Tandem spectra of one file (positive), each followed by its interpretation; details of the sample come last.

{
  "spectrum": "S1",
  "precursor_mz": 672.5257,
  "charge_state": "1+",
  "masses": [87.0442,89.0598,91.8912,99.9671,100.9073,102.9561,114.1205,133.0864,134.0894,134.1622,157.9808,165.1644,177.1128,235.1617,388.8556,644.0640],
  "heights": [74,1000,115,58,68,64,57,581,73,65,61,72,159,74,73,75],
  "annotation": ["C4H7O2+","C4H9O2+","","","","","","C6H13O3+","","","","C12H21+","C8H17O4+","","",""]
}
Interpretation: Likely formula C34H70O11 ([M+NH4]+, ion C34H74NO11+). A better scan would help confirm this. Estimated probability 0.85. It comes off at 447 s.
Ranked candidates for C34H70O11 [M+NH4]+: CCCCCCCCCCCCCCOCCOCCOCCOCCOCCOCCOCCOCCOCCOCCO (22%) | CCCCCCCCCCCCC(C)OCCOCCOCCOCCOCCOCCOCCOCCOCCOCCO (in silico) (4%) | something else (74%)

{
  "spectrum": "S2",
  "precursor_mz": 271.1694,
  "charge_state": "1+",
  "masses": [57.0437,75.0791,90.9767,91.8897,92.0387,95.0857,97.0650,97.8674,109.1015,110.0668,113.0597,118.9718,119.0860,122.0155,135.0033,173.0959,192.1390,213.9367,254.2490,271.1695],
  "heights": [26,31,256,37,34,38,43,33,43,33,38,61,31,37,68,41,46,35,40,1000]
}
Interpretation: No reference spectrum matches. Formula: undetermined. By mass alone: 119.0860 C9H11+, 113.0597 C6H9O2+, 109.1015 C8H13+, 97.0650 C6H9O+, 95.0857 C7H11+. It comes off at 370 s.

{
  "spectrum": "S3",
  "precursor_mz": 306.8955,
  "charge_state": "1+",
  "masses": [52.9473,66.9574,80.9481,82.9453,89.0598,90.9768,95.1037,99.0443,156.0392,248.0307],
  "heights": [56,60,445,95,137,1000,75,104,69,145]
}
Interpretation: Reads as inorganic or metal-containing ion. Estimated probability 0.80. It comes off at 452 s.

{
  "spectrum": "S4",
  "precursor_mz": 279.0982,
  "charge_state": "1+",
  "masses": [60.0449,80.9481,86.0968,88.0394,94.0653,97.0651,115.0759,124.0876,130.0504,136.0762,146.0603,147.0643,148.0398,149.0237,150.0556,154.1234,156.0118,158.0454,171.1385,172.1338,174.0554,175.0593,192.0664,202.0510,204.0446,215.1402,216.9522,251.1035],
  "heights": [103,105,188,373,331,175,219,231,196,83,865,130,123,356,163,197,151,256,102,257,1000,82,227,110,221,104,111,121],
  "annotation": ["C2H6NO+","","","C3H6NO2+","C6H8N+","C6H9O+","C6H11O2+","","C5H8NO3+","C8H10NO+","C9H8NO+","","C8H6NO2+","C8H5O3+","C8H8NO2+","","","C6H8NO4+","","","C10H8NO2+","","C10H10NO3+ (C3H5NO2 lost)","C11H8NO3+ (C2H7NO2 lost)","","","","C12H15N2O4+ (CO lost)"]
}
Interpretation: Likely formula C13H14N2O5 ([M+H]+, ion C13H15N2O5+). Estimated probability 0.90. It comes off at 205 s.
Ranked candidates for C13H14N2O5 [M+H]+: CC(=O)C(=O)NC(CC(=O)c1ccccc1N)C(=O)O (10%) | something else (90%)

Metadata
Sample origin: Rattus norvegicus
Instrument: Q Exactive
Sex: male
Data set: Nicotine Feeding Response Metabolomics
MassIVE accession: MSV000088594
